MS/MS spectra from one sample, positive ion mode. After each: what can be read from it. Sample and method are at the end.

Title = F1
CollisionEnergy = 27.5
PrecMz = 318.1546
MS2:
{57.0343, 9} [C3H5O+],
{61.0293, 12} [C2H5O2+],
{69.0343, 23} [C4H5O+],
{81.0341, 8} [C5H5O+],
{85.0290, 100} [C4H5O2+],
{91.0395, 7} [C3H7O3+],
{97.0289, 26} [C5H5O2+],
{109.0287, 7} [C6H5O2+],
{121.0650, 66} [C8H9O+],
{127.0390, 23} [C6H7O3+],
{145.0496, 38} [C6H9O4+],
{163.0601, 7} [C6H11O5+],
{180.0871, 12} [C6H14NO5+],
{187.0751, 13} [C12H11O2+]
Interpretation: Tentatively Salidroside, OCC1OC(OCCc2ccc(O)cc2)C(O)C(O)C1O or a related isomer (C14H20O7, [M+NH4]+). Class: Organooxygen compounds.
Ranked candidates for C14H20O7 [M+NH4]+: 68% Salidroside, OCC1OC(OCCc2ccc(O)cc2)C(O)C(O)C1O; 9% OCCc1ccc(OC2OC(CO)C(O)C(O)C2O)cc1; 23% something else

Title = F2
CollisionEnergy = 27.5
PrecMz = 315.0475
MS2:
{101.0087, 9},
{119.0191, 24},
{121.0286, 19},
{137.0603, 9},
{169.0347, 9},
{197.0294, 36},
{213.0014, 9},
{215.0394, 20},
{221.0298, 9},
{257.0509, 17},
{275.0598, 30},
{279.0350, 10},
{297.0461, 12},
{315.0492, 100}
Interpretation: Low-mass fragments fit 137.0603 C8H9O2+. No confident formula. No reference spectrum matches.

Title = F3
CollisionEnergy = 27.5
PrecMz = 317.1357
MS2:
{110.0717, 14} [C5H8N3+],
{111.0556, 13} [C5H7N2O+],
{120.0447, 77} [C7H6NO+],
{135.0666, 23} [C6H7N4+],
{138.0661, 45} [C6H8N3O+],
{139.0741, 42} [C6H9N3O+•],
{156.1019, 24} [C8H14NO2+],
{163.0614, 16} [C7H7N4O+],
{164.0693, 55} [C7H8N4O+•],
{181.0959, 28} [C7H11N5O+•],
{275.1136, 42} [C13H15N4O3+],
{282.0984, 28} [C14H12N5O2+],
{300.1093, 23} [C14H14N5O3+],
{317.1348, 100} [C14H17N6O3+ (precursor)]
Interpretation: Ion formula probably C14H17N6O3+.

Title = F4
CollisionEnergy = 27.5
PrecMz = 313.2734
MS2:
{55.0551, 10} [C4H7+],
{57.0344, 20} [C3H5O+],
{57.0708, 64} [C4H9+],
{67.0550, 12} [C5H7+],
{69.0707, 13} [C5H9+],
{71.0863, 40} [C5H11+],
{81.0706, 19} [C6H9+],
{83.0862, 14} [C6H11+],
{85.1018, 22} [C6H13+],
{95.0861, 25} [C7H11+],
{97.1019, 6} [C7H13+],
{109.1016, 12} [C8H13+],
{257.2473, 7} [C16H33O2+],
{313.2740, 100} [C19H37O3+ (precursor)]
Interpretation: Likely the lipid MG 16:0 (C19H38O4, [M+H-H2O]+).

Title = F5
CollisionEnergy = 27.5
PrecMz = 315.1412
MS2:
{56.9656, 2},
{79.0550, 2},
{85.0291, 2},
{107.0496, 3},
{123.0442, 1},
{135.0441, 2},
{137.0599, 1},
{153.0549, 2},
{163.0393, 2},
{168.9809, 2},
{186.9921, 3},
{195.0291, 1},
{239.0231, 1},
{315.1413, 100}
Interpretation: Low-mass fragments fit 137.0599 C8H9O2+, 123.0442 C7H7O2+, 107.0496 C7H7O+, 85.0291 C4H5O2+. No confident formula. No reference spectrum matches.

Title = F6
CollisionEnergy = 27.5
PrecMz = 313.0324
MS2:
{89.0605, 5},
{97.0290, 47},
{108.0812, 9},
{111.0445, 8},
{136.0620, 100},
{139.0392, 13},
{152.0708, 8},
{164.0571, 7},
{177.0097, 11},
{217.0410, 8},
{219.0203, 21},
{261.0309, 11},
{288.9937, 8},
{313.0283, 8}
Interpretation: Low-mass fragments fit 152.0708 C8H10NO2+, 139.0392 C7H7O3+, 111.0445 C6H7O2+, 108.0812 C7H10N+, 97.0290 C5H5O2+. No confident formula. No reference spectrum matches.

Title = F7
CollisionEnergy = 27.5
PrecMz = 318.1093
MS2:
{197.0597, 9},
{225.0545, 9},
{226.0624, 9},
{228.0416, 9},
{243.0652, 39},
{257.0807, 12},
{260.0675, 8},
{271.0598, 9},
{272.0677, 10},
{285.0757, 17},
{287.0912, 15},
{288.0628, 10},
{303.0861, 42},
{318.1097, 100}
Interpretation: Neutral losses: C2H6O to 272.0677. Ranked ion formulas (unconfirmed): C15H16N3O5+ (100% of fragment height). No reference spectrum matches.

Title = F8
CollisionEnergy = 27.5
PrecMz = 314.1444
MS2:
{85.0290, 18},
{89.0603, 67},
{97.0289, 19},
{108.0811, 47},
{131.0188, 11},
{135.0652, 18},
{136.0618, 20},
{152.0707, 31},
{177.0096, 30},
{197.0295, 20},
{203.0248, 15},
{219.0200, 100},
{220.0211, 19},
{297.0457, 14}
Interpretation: Low-mass fragments fit 136.0618 C5H6N5+, 135.0652 C5H11O4+, 108.0811 C7H10N+, 97.0289 C5H5O2+, 89.0603 C4H9O2+, 85.0290 C4H5O2+. Commonly read as 136.0618 (protonated adenine), 89.0603 (polyethylene glycol unit), though other structures fit. No confident formula. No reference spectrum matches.

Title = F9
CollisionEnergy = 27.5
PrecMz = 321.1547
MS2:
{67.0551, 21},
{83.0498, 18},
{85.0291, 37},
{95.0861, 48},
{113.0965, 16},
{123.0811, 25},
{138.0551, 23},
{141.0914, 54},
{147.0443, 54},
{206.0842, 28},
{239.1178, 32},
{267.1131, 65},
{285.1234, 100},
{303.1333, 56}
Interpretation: Ion formula probably C14H25O8+. Some main peaks are unassigned, so the spectrum may be mixed.

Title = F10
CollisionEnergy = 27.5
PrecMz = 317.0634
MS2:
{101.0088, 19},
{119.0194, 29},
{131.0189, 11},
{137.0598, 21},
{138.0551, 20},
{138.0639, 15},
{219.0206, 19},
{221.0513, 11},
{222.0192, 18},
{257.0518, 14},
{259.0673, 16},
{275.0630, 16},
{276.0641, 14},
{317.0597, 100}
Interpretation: Low-mass fragments fit 138.0551 C7H8NO2+. No confident formula. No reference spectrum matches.

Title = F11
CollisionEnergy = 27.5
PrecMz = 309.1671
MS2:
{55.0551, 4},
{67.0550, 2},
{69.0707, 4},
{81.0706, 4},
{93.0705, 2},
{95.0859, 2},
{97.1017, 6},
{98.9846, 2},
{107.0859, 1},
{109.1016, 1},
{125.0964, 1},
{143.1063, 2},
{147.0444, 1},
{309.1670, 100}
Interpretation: Low-mass fragments fit 125.0964 C8H13O+, 109.1016 C8H13+, 107.0859 C8H11+, 97.1017 C7H13+, 95.0859 C7H11+, 93.0705 C7H9+. No confident formula. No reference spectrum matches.

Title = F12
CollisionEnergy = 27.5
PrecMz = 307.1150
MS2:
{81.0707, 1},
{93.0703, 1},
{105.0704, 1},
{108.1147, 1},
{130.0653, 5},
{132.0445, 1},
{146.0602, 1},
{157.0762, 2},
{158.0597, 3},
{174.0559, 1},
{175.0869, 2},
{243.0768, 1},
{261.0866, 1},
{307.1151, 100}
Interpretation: Low-mass fragments fit 157.0762 C10H9N2+, 130.0653 C9H8N+, 105.0704 C8H9+, 93.0703 C7H9+. Commonly read as 130.0653 (indole methylene), though other structures fit. No confident formula. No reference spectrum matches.

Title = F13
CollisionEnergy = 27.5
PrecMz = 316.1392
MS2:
{69.0342, 4},
{81.0706, 5} [C6H9+],
{82.0658, 3},
{85.0291, 8} [C4H5O2+],
{91.0549, 4} [C7H7+],
{93.0578, 3},
{97.0291, 4} [C5H5O2+],
{108.0812, 28} [C7H10N+],
{124.0759, 21} [C7H10NO+],
{136.0758, 14} [C8H10NO+],
{137.0598, 3},
{154.0863, 100} [C8H12NO2+],
{155.0899, 4},
{316.1429, 4} [C14H22NO7+ (precursor)]
Interpretation: Likely formula C14H21NO7 ([M+H]+, ion C14H22NO7+). Class: Organooxygen compounds.

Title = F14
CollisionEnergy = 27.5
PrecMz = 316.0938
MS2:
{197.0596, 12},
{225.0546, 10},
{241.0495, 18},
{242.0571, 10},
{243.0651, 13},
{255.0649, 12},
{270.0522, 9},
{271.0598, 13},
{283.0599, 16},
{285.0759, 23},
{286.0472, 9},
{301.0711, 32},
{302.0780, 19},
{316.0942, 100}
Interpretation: Neutral losses: C2H6O to 270.0522. No confident formula. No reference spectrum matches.

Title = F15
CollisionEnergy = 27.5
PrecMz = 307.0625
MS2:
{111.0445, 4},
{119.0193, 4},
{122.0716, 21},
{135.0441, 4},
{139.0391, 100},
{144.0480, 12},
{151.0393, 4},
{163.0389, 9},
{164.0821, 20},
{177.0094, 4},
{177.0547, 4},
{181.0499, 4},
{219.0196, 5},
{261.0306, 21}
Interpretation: Likely calcium adduct ion: CaC15H13N3O2+.

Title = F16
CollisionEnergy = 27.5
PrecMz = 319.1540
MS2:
{67.0551, 21} [C5H7+],
{91.0548, 10} [C7H7+],
{93.0705, 22} [C7H9+],
{95.0497, 12} [C6H7O+],
{95.0861, 16} [C7H11+],
{105.0703, 18} [C8H9+],
{107.0860, 18} [C8H11+],
{109.1015, 55} [C8H13+],
{119.0858, 26} [C9H11+],
{121.1014, 31} [C9H13+],
{137.0961, 42} [C9H13O+],
{147.0804, 13} [C10H11O+],
{155.0703, 26} [C8H11O3+],
{165.0912, 100} [C10H13O2+]
Interpretation: Likely formula C18H22O5 ([M+H]+, ion C18H23O5+).

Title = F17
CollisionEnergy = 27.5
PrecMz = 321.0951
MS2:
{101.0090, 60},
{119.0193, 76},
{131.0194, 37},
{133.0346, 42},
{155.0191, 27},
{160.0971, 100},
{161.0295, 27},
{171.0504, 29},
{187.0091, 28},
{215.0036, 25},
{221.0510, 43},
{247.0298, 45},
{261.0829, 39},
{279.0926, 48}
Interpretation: Low-mass fragments fit 160.0971 C7H14NO3+. No confident formula. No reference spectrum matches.

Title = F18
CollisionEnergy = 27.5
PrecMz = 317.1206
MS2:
{69.9416, 2},
{155.0680, 3} [C6H12NaO3+],
{185.0423, 3} [C6H10NaO5+],
{203.0528, 1} [C6H12NaO6+],
{317.1205, 100} [C12H22NaO8+ (precursor)]
Interpretation: Likely formula C12H22O8 ([M+Na]+, ion C12H22NaO8+).
Ranked candidates for C12H22O8 [M+Na]+: 30% CC(CCC(=O)O)COC1OC(CO)C(O)C(O)C1O; 3% CC(C)(C)C(O)C(=O)OC1OC(CO)C(O)C(O)C1O (in silico); 67% something else

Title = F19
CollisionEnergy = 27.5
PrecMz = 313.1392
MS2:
{67.0550, 34} [C5H7+],
{69.0343, 47} [C4H5O+],
{81.0341, 23} [C5H5O+],
{81.0706, 45} [C6H9+],
{85.0291, 100} [C4H5O2+],
{91.0549, 36} [C7H7+],
{97.0288, 23} [C5H5O2+],
{123.1171, 56} [C9H15+],
{127.0393, 23} [C6H7O3+],
{137.0597, 56} [C8H9O2+],
{145.0498, 39} [C6H9O4+],
{151.0752, 63} [C9H11O2+],
{151.1115, 21} [C10H15O+],
{189.0908, 38} [C12H13O2+]
Interpretation: Tentatively Prulaurasin, N#CC(OC1OC(CO)C(O)C(O)C1O)c1ccccc1 or a related isomer (C14H17NO6, [M+NH4]+).
Ranked candidates for C14H17NO6 [M+NH4]+: 61% Prulaurasin, N#CC(OC1OC(CO)C(O)C(O)C1O)c1ccccc1; 3% [C-]#[N+]C(OC1OC(CO)C(O)C(O)C1O)c1ccccc1; 36% something else

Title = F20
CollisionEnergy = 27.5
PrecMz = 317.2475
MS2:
{79.0550, 9} [C6H7+],
{81.0706, 13} [C6H9+],
{93.0704, 8} [C7H9+],
{95.0861, 10} [C7H11+],
{97.0653, 100} [C6H9O+],
{109.0652, 91} [C7H9O+],
{123.0807, 9} [C8H11O+],
{241.0499, 7},
{259.0602, 11},
{281.2263, 8} [C21H29+],
{287.0918, 8},
{299.2366, 11} [C21H31O+],
{302.0789, 11},
{317.2474, 54} [C21H33O2+ (precursor)]
Interpretation: Tentatively 20-hydroxypregn-4-en-3-one, CC(O)C1CCC2C3CCC4=CC(=O)CCC4(C)C3CCC12C (C21H32O2, [M+H]+). Class: Steroids and steroid derivatives.
Ranked candidates for C21H32O2 [M+H]+: 54% 20-hydroxypregn-4-en-3-one, CC(O)C1CCC2C3CCC4=CC(=O)CCC4(C)C3CCC12C; 7% Calusterone, CC1CC2=CC(=O)CCC2(C)C2CCC3(C)C(CCC3(C)O)C12; 4% CC1CC2=CC(=O)CCC2(C)C2CCC3(C)C(O)CCC3C12C; 35% something else

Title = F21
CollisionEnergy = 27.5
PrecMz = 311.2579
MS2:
{55.0551, 69} [C4H7+],
{57.0344, 27} [C3H5O+],
{57.0708, 32} [C4H9+],
{67.0550, 11} [C5H7+],
{69.0707, 77} [C5H9+],
{71.0863, 21} [C5H11+],
{81.0705, 14} [C6H9+],
{83.0862, 62} [C6H11+],
{85.1017, 8} [C6H13+],
{93.0704, 8} [C7H9+],
{95.0861, 11} [C7H11+],
{97.1017, 48} [C7H13+],
{111.1172, 15} [C8H15+],
{311.2580, 100} [C19H35O3+ (precursor)]
Interpretation: A weak lead: MG 16:1, C19H36O4, [M+H-H2O]+.

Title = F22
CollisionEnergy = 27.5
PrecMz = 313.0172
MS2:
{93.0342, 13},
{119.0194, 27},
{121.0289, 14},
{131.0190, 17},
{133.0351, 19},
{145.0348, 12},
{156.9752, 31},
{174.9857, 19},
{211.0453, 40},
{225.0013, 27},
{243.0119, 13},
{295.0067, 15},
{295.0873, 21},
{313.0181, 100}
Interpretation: Neutral losses: H2O to 295.0067. No confident formula. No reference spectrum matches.

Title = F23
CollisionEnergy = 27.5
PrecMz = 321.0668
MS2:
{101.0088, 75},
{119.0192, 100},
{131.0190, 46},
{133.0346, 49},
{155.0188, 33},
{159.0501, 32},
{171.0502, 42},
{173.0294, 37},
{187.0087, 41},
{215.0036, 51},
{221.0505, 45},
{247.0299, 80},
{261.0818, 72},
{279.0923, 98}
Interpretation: No confident formula. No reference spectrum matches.

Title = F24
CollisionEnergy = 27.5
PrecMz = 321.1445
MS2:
{67.0550, 17} [C5H7+],
{138.0551, 29} [C7H8NO2+],
{189.1023, 15} [C11H13N2O+],
{196.0995, 16} [C13H12N2+•],
{206.0839, 30} [C14H10N2+•],
{211.1225, 15} [C14H15N2+],
{221.1072, 14} [C15H13N2+],
{224.0943, 13} [C14H12N2O+•],
{239.1176, 33} [C15H15N2O+],
{257.1279, 14},
{267.1128, 80} [C16H15N2O2+],
{285.1232, 100} [C16H17N2O3+],
{303.1339, 67} [C16H19N2O4+],
{321.1450, 41} [C16H21N2O5+ (precursor)]
Interpretation: Tentatively Cc1ncc(CO)c(Cc2nc(C)c(O)c(CO)c2CO)c1O or a related isomer (C16H20N2O5, [M+H]+). Class: Pyridines and derivatives.
Ranked candidates for C16H20N2O5 [M+H]+: 32% Cc1ncc(CO)c(Cc2nc(C)c(O)c(CO)c2CO)c1O; 5% Cc1ncc(CO)c(CO)c1Oc1c(C)ncc(CO)c1CO; 4% Cc1ncc(Cc2nc(C)c(O)c(CO)c2CO)c(CO)c1O; 59% something else

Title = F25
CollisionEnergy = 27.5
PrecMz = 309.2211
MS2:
{81.0706, 18} [C6H9+],
{93.0705, 16} [C7H9+],
{95.0860, 19} [C7H11+],
{105.0703, 13} [C8H9+],
{131.0858, 13} [C10H11+],
{143.0857, 14} [C11H11+],
{145.1012, 13} [C11H13+],
{171.0806, 16} [C12H11O+],
{171.1167, 12} [C13H15+],
{199.1116, 16} [C14H15O+],
{213.1276, 18} [C15H17O+],
{267.1741, 13} [C19H23O+],
{291.2108, 18} [C22H27+],
{309.2209, 100} [C22H29O+ (precursor)]
Interpretation: Ion formula probably C22H29O+.

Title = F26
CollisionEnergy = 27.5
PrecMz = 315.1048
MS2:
{69.0340, 1} [C4H5O+],
{79.0548, 1} [C6H7+],
{85.0288, 1} [C4H5O2+],
{97.0289, 1} [C5H5O2+],
{107.0494, 1} [C7H7O+],
{111.0444, 1} [C6H7O2+],
{127.0391, 1} [C6H7O3+],
{153.0533, 2} [C6H10NaO3+],
{153.0648, 1},
{185.0418, 1} [C6H10NaO5+],
{315.1049, 100} [C12H20NaO8+ (precursor)]
Interpretation: Likely formula C12H20O8 ([M+Na]+, ion C12H20NaO8+).
Ranked candidates for C12H20O8 [M+Na]+: 19% CC(OC1OC(CO)C(O)C(O)C1O)C1CCC(=O)O1; 10% CC1(C)COC(=O)C1OC1OC(CO)C(O)C(O)C1O; 9% CC1OC(C)C(OC2OC(CO)C(O)C(O)C2O)C1=O; 62% something else

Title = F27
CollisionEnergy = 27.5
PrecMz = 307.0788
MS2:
{67.0550, 4} [C5H7+],
{69.0341, 4},
{81.0342, 3},
{85.0290, 4} [C4H5O2+],
{91.0548, 4} [C7H7+],
{105.0704, 3},
{107.0859, 4} [C8H11+],
{109.1017, 5} [C8H13+],
{115.0546, 3},
{119.0859, 3},
{145.0260, 15} [C7H6NaO2+],
{145.0648, 21} [C10H9O+],
{185.0421, 100} [C6H10NaO5+],
{307.0788, 89} [C13H16NaO7+ (precursor)]
Interpretation: Tentatively Benzoyl-beta-D-glucoside, O=C(OC1OC(CO)C(O)C(O)C1O)c1ccccc1 or a related isomer (C13H16O7, [M+Na]+).
Ranked candidates for C13H16O7 [M+Na]+: 27% Benzoyl-beta-D-glucoside, O=C(OC1OC(CO)C(O)C(O)C1O)c1ccccc1; 12% Helicin, O=Cc1ccccc1OC1OC(CO)C(O)C(O)C1O; 61% something else

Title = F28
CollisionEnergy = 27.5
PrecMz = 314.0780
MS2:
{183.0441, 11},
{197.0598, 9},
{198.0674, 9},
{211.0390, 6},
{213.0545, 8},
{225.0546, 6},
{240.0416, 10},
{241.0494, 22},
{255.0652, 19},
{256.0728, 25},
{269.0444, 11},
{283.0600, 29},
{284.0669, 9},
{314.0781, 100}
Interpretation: Neutral losses: CH2O to 284.0669. Ranked ion formulas (unconfirmed): C15H12N3O5+ (96% of fragment height). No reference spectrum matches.

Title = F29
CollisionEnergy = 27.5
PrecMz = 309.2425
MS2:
{67.0551, 51} [C5H7+],
{71.0863, 55} [C5H11+],
{79.0550, 48} [C6H7+],
{81.0706, 50} [C6H9+],
{91.0548, 29} [C7H7+],
{93.0705, 72} [C7H9+],
{95.0861, 39} [C7H11+],
{99.0810, 47} [C6H11O+],
{105.0702, 22} [C8H9+],
{107.0859, 28} [C8H11+],
{121.1016, 25} [C9H13+],
{135.1170, 33} [C10H15+],
{179.1431, 100} [C12H19O+],
{277.2164, 41} [C18H29O2+]
Interpretation: A weak lead: FA 18:3;O methyl ester, C19H32O3, [M+H]+.

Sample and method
Source given for the study: Schisandra chinensis
MS platform: Q Exactive
Study: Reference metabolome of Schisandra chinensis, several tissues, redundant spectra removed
